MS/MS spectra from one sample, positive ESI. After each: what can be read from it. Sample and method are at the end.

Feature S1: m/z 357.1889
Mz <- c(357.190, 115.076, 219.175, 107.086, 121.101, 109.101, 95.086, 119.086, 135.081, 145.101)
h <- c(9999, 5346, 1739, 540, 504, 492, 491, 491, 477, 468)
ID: Best ion formula, uncertain: C16H30NaO7+. This ion alone may not settle the call. Estimated probability 0.82. Elutes at 7.6 min.
Annotated peaks: 357.190 C16H30NaO7+ (precursor); 219.175 C15H23O+; 145.101 C11H13+; 135.081 C9H11O+; 121.101 C9H13+; 119.086 C9H11+; 115.076 C6H11O2+; 109.101 C8H13+; 107.086 C8H11+; 95.086 C7H11+

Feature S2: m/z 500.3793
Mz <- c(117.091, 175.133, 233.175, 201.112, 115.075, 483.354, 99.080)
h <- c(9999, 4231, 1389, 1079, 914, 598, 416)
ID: Likely PPG (8), CC(O)COC(C)COC(C)COC(C)COC(C)COC(C)COC(C)COC(C)CO (C24H50O9, [M+NH4]+). Estimated probability 0.76. Elutes at 7.7 min.
Chance of each structure for C24H50O9 [M+NH4]+: PPG (8), CC(O)COC(C)COC(C)COC(C)COC(C)COC(C)COC(C)COC(C)CO 0.76; OCCCOCCCOCCCOCCCOCCCOCCCOCCCOCCCO 0.05; CC(O)COC(C)COC(C)COC(C)COCC(C)OCC(C)OCC(C)OCC(C)O 0.04; other 0.15
Annotated peaks: 483.354 C24H51O9+ (NH3 lost); 233.175 C12H25O4+; 201.112 C10H17O4+; 175.133 C9H19O3+; 117.091 C6H13O2+; 115.075 C6H11O2+; 99.080 C6H11O+

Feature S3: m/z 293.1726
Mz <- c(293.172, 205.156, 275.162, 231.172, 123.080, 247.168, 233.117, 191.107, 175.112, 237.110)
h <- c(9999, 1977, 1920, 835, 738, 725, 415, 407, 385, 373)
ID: Likely formula C15H26O4 ([M+Na]+, ion C15H26NaO4+). Estimated probability 0.78. Elutes at 7.7 min.
Annotated peaks: 293.172 C15H26NaO4+ (precursor); 275.162 C15H24NaO3+ (H2O lost); 247.168 C14H24NaO2+ (CH2O2 lost); 237.110 C11H18NaO4+ (C4H8 lost); 231.172 C14H24NaO+ (CH2O3 lost); 205.156 C12H22NaO+ (C3H4O3 lost); 191.107 C12H15O2+; 175.112 C12H15O+; 123.080 C8H11O+

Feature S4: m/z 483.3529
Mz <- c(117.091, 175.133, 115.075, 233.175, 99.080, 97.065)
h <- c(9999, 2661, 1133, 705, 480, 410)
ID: Likely PPG (8), CC(O)COC(C)COC(C)COC(C)COC(C)COC(C)COC(C)COC(C)CO or a close isomer (C24H50O9, [M+H]+). Estimated probability 0.89. Elutes at 7.7 min.
Chance of each structure for C24H50O9 [M+H]+: PPG (8), CC(O)COC(C)COC(C)COC(C)COC(C)COC(C)COC(C)COC(C)CO 0.32; CC(O)COC(C)COC(C)COC(C)COCC(C)OCC(C)OCC(C)OCC(C)O 0.06; other 0.62
Annotated peaks: 233.175 C12H25O4+; 175.133 C9H19O3+; 117.091 C6H13O2+; 115.075 C6H11O2+; 99.080 C6H11O+; 97.065 C6H9O+

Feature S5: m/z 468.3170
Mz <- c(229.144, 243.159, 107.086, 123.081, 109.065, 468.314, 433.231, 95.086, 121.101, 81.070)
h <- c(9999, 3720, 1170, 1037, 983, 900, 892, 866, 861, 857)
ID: Likely formula C22H42O9 ([M+NH4]+, ion C22H46NO9+). Estimated probability 0.86. Elutes at 7.8 min.
Annotated peaks: 468.314 C22H46NO9+ (precursor); 243.159 C13H23O4+; 229.144 C12H21O4+; 123.081 C8H11O+; 121.101 C9H13+; 109.065 C7H9O+; 107.086 C8H11+; 95.086 C7H11+; 81.070 C6H9+

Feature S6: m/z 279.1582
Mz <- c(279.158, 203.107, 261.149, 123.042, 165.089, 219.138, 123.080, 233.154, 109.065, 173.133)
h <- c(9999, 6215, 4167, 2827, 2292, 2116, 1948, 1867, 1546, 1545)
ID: Mass differences fit H2O to 261.149, CH2O2 to 233.154, C2H4O2 to 219.138. Low-mass fragments fit 173.133 C13H17+, 123.080 C8H11O+, 109.065 C7H9O+. Elutes at 7.9 min.

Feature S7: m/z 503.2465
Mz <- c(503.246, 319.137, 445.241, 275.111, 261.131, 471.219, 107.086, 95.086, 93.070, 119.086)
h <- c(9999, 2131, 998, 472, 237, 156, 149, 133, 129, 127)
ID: Best ion formula, uncertain: C22H40NaO11+. Estimated probability 0.56. Elutes at 8.0 min.
Annotated peaks: 503.246 C22H40NaO11+ (precursor); 445.241 C20H38NaO9+ (C2H2O2 lost); 319.137 C12H24NaO8+; 275.111 C10H20NaO7+; 261.131 C10H22NaO6+; 119.086 C9H11+; 107.086 C8H11+; 95.086 C7H11+; 93.070 C7H9+

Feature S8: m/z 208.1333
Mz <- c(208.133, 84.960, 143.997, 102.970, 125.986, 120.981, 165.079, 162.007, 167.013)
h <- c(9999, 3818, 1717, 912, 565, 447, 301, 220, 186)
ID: Best ion formula, uncertain: C12H18NO2+. This ion alone may not settle the call. Elutes at 8.2 min.

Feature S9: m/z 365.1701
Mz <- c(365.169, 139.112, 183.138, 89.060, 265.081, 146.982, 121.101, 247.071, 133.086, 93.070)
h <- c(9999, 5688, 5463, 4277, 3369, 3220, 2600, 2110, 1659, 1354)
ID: Likely formula C14H31O7P ([M+Na]+, ion C14H31NaO7P+). A better scan would help confirm this. Estimated probability 0.78. Elutes at 8.2 min.
Chance of each structure for C14H31O7P [M+Na]+: bis(2-butoxyethyl) 2-hydroxyethyl phosphate, CCCCOCCOP(=O)(OCCO)OCCOCCCC 0.15; other 0.85
Annotated peaks: 365.169 C14H31NaO7P+ (precursor); 265.081 C8H19NaO6P+; 247.071 C8H17NaO5P+; 183.138 C11H19O2+; 146.982 C2H5NaO4P+; 139.112 C9H15O+; 133.086 C6H13O3+; 121.101 C9H13+; 93.070 C7H9+; 89.060 C4H9O2+

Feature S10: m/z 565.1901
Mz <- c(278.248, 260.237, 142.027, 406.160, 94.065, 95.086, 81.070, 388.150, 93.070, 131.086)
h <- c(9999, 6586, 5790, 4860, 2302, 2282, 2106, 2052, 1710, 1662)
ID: Low-mass fragments fit 131.086 C10H11+, 95.086 C7H11+, 94.065 C6H8N+, 93.070 C7H9+, 81.070 C6H9+. Elutes at 8.2 min.

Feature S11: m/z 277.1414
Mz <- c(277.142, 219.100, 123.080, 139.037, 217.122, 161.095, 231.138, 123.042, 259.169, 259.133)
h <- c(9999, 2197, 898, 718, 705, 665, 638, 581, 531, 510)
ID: Best ion formula, uncertain: C14H22NaO4+. Estimated probability 0.57. Elutes at 8.3 min.
Annotated peaks: 277.142 C14H22NaO4+ (precursor); 219.100 C11H16NaO3+ (C3H6O lost); 217.122 C14H17O2+ (H5NaO2 lost); 139.037 C5H8NaO3+; 123.080 C8H11O+; 123.042 C5H8NaO2+

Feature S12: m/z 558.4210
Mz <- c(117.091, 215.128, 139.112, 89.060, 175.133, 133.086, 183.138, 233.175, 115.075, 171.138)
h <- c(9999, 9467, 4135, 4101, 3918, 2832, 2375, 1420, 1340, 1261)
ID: Likely formula C27H56O10 ([M+NH4]+, ion C27H60NO10+). Likely class: Organooxygen compounds. Estimated probability 0.88. Elutes at 8.4 min.
Annotated peaks: 233.175 C12H25O4+; 215.128 C11H19O4+; 183.138 C11H19O2+; 175.133 C9H19O3+; 171.138 C10H19O2+; 139.112 C9H15O+; 133.086 C6H13O3+; 117.091 C6H13O2+; 115.075 C6H11O2+; 89.060 C4H9O2+

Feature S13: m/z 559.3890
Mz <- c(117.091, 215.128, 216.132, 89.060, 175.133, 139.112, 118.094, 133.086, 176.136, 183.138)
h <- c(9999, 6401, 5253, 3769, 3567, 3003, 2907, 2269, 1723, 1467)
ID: Likely formula C26H52O11 ([M+NH4]+, ion C26H56NO11+). The selected precursor is its M+1 isotope peak. Estimated probability 0.87. Elutes at 8.4 min.

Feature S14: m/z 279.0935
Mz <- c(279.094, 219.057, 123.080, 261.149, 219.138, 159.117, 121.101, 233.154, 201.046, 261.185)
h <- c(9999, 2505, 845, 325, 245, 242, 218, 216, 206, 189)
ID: Best ion formula, uncertain: C18H16OP+. Elutes at 8.4 min.

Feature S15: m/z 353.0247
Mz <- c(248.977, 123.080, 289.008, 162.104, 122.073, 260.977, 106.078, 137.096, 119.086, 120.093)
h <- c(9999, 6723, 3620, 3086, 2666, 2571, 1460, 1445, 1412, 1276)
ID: Formula candidates: C16H14ClO5S+ (score 0.17, explains 96%); C17H14KO4S+ (score 0.09, explains 96%). Mass differences fit CH2O2 + H2O to 289.008. Low-mass fragments fit 137.096 C9H13O+, 123.080 C8H11O+, 119.086 C9H11+. Elutes at 8.5 min.

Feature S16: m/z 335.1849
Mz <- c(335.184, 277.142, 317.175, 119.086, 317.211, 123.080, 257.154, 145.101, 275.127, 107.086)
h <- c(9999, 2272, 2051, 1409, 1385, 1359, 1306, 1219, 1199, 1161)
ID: Best ion formula, uncertain: C19H27O5+. Estimated probability 0.78. Elutes at 8.5 min.
Annotated peaks: 335.184 C19H27O5+ (precursor); 317.175 C19H25O4+ (H2O lost); 275.127 C16H19O4+ (C3H8O lost); 257.154 C17H21O2+ (C2H6O3 lost); 145.101 C11H13+; 123.080 C8H11O+; 119.086 C9H11+; 107.086 C8H11+

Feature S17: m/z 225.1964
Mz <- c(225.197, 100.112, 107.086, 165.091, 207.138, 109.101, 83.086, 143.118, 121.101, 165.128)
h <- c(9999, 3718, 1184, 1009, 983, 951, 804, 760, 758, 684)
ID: [M+H]+ of C13H24N2O; best candidate, uncertain: Dicyclohexylurea, O=C(NC1CCCCC1)NC1CCCCC1. Estimated probability 0.69. Elutes at 8.5 min.
Chance of each structure for C13H24N2O [M+H]+: Dicyclohexylurea, O=C(NC1CCCCC1)NC1CCCCC1 0.69; other 0.31
Annotated peaks: 225.197 C13H25N2O+ (precursor); 165.128 C11H17O+ (C2H8N2 lost); 143.118 C7H15N2O+ (C6H10 lost); 121.101 C9H13+; 109.101 C8H13+; 107.086 C8H11+; 100.112 C6H14N+; 83.086 C6H11+

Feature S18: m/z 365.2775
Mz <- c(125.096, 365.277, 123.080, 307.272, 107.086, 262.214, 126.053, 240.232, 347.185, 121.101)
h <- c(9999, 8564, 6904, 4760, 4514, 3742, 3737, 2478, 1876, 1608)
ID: Tentatively Lauramidopropyl betaine, CCCCCCCCCCCC(=O)NCCC[N+](C)(C)CC(=O)[O-] or a related isomer (C19H38N2O3, [M+Na]+). A better scan would help confirm this. Estimated probability 0.63. Elutes at 8.6 min.
Chance of each structure for C19H38N2O3 [M+Na]+: Lauramidopropyl betaine, CCCCCCCCCCCC(=O)NCCC[N+](C)(C)CC(=O)[O-] 0.63; other 0.37
Annotated peaks: 365.277 C19H38N2NaO3+ (precursor); 307.272 C17H36N2NaO+ (C2H2O2 lost); 262.214 C15H29NNaO+; 240.232 C15H30NO+; 126.053 C4H9NNaO2+; 125.096 C8H13O+; 123.080 C8H11O+; 121.101 C9H13+; 107.086 C8H11+

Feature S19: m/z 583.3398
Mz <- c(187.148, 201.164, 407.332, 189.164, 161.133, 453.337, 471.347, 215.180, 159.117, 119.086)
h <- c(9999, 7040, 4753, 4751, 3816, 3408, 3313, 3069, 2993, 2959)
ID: Formula candidates: C31H52O8P+ (score 0.58, explains 100%); C36H48NaO5+ (score 0.11, explains 100%). If right, neutral C31H51O8P, [M+H]+. Assuming C31H52O8P+: fragments: 471.347 C30H47O4+, 453.337 C30H45O3+, 407.332 C29H43O+, 215.180 C16H23+, 201.164 C15H21+, 189.164 C14H21+, 187.148 C14H19+, 161.133 C12H17+, 159.117 C12H15+, 119.086 C9H11+. Elutes at 8.6 min.

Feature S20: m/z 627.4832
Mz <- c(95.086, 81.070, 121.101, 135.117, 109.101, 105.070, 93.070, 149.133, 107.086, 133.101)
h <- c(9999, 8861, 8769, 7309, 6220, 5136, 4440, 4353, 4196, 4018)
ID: Likely formula C36H66O8 ([M+H]+, ion C36H67O8+). Estimated probability 0.84. Elutes at 8.6 min.
Annotated peaks: 149.133 C11H17+; 135.117 C10H15+; 133.101 C10H13+; 121.101 C9H13+; 109.101 C8H13+; 107.086 C8H11+; 105.070 C8H9+; 95.086 C7H11+; 93.070 C7H9+; 81.070 C6H9+

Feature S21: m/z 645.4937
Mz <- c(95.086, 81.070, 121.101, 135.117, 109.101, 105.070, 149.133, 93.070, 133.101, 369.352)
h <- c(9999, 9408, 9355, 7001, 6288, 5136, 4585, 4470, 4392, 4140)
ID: Best ion formula, uncertain: C36H69O9+. This ion alone may not settle the call. Estimated probability 0.72. Elutes at 8.6 min.
Annotated peaks: 149.133 C11H17+; 135.117 C10H15+; 133.101 C10H13+; 121.101 C9H13+; 109.101 C8H13+; 105.070 C8H9+; 95.086 C7H11+; 93.070 C7H9+; 81.070 C6H9+

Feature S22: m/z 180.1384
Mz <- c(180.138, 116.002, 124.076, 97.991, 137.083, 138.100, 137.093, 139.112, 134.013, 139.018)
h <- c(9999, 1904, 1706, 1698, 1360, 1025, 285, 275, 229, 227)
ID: Ion formula C11H18NO+; adduct and structure open. Elutes at 8.7 min.

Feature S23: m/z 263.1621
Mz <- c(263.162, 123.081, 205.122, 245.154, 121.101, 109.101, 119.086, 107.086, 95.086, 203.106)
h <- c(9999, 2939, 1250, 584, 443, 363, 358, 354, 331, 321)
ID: Likely formula C14H24O3 ([M+Na]+, ion C14H24NaO3+). This ion alone may not settle the call. Estimated probability 0.84. Elutes at 8.8 min.
Annotated peaks: 263.162 C14H24NaO3+ (precursor); 123.081 C8H11O+; 121.101 C9H13+; 119.086 C9H11+; 109.101 C8H13+; 107.086 C8H11+; 95.086 C7H11+

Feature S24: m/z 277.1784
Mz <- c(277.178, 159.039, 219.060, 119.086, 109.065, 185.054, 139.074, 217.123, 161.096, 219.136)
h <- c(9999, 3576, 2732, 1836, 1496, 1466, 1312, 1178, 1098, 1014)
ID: Low-mass fragments fit 119.086 C9H11+, 109.065 C7H9O+. Elutes at 8.8 min.

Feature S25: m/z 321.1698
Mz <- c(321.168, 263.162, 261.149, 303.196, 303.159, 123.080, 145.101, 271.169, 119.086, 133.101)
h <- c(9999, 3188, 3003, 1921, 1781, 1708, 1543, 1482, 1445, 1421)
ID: Likely formula C18H24O5 ([M+H]+, ion C18H25O5+). Estimated probability 0.84. Elutes at 8.8 min.
Annotated peaks: 321.168 C18H25O5+ (precursor); 303.159 C18H23O4+ (H2O lost); 261.149 C16H21O3+ (C2H4O2 lost); 145.101 C11H13+; 133.101 C10H13+; 123.080 C8H11O+; 119.086 C9H11+

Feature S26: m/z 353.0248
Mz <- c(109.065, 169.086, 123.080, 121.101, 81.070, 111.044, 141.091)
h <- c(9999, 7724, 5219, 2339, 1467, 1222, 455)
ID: Formula candidates: C13H14BrN4O3+ (score 0.41, explains 100%). Low-mass fragments fit 123.080 C8H11O+, 121.101 C9H13+, 111.044 C6H7O2+, 109.065 C7H9O+, 81.070 C6H9+. Elutes at 8.8 min.

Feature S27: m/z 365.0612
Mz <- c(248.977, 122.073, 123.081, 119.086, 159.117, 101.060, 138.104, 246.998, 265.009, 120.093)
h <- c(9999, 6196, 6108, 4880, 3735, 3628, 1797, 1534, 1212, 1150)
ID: Low-mass fragments fit 159.117 C12H15+, 123.081 C8H11O+, 119.086 C9H11+, 101.060 C5H9O2+. Elutes at 8.8 min.

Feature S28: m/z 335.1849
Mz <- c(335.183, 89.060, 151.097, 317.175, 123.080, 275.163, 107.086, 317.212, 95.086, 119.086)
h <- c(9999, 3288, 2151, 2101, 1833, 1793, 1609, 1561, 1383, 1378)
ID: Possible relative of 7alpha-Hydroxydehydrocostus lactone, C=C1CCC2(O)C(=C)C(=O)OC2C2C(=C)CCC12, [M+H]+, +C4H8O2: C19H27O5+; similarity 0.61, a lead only. Formula candidates: C19H27O5+ (score 0.89, explains 85%). Assuming C19H27O5+: assigned ions: 317.175 C19H25O4+, 151.097 C6H15O4+, 123.080 C8H11O+, 119.086 C9H11+, 107.086 C8H11+, 95.086 C7H11+. Mass differences fit H2O to 317.175, C2H4O2 to 275.163. Elutes at 8.9 min.

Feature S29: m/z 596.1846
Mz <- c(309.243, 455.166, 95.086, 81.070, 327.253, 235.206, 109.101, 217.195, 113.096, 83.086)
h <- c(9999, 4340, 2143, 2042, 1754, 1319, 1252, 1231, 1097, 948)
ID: Mass differences fit C2H8NO4P to 455.166. Low-mass fragments fit 113.096 C7H13O+, 109.101 C8H13+, 95.086 C7H11+, 83.086 C6H11+, 81.070 C6H9+. Elutes at 9.0 min.

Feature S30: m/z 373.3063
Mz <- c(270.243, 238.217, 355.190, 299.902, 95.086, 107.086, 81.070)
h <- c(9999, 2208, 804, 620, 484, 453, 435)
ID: Best ion formula, uncertain: C20H41N2O4+. Estimated probability 0.51. Elutes at 9.0 min.
Annotated peaks: 270.243 C16H32NO2+; 238.217 C15H28NO+; 107.086 C8H11+; 95.086 C7H11+; 81.070 C6H9+

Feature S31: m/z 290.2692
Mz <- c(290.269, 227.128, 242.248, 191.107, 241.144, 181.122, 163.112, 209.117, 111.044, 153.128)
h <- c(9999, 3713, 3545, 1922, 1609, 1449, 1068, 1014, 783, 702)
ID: Best ion formula, uncertain: C16H36NO3+. Elutes at 9.2 min.

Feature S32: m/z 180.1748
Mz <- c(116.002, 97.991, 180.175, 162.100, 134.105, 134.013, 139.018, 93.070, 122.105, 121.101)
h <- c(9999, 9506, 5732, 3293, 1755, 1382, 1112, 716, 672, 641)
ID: Best ion formula, uncertain: C12H22N+. May be an in-source fragment. Much of the strong signal is not assigned to this ion. Elutes at 9.2 min.

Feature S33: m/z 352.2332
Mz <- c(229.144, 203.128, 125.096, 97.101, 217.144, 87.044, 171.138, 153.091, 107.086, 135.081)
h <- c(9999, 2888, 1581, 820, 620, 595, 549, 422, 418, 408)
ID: Best ion formula, uncertain: C16H34NO7+. A better scan would help confirm this. Much of the strong signal is not assigned to this ion. Elutes at 9.3 min.

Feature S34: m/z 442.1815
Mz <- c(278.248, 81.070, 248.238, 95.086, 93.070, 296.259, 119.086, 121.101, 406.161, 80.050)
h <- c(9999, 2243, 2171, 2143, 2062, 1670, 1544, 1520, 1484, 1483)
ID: Formula candidates: C21H33NO5PS+ (score 0.17, explains 95%). Mass differences fit 2 H2O to 406.161. Low-mass fragments fit 121.101 C9H13+, 119.086 C9H11+, 95.086 C7H11+, 93.070 C7H9+, 81.070 C6H9+, 80.050 C5H6N+. Elutes at 9.3 min.

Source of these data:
Source given for the study: environmental samples
Mass spectrometer: Q Exactive
Study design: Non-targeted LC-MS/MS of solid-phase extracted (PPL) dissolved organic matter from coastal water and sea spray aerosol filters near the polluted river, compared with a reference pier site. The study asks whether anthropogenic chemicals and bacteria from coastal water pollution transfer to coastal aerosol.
Sample: material: coastal water dissolved organic matter (PPL extract)
Project: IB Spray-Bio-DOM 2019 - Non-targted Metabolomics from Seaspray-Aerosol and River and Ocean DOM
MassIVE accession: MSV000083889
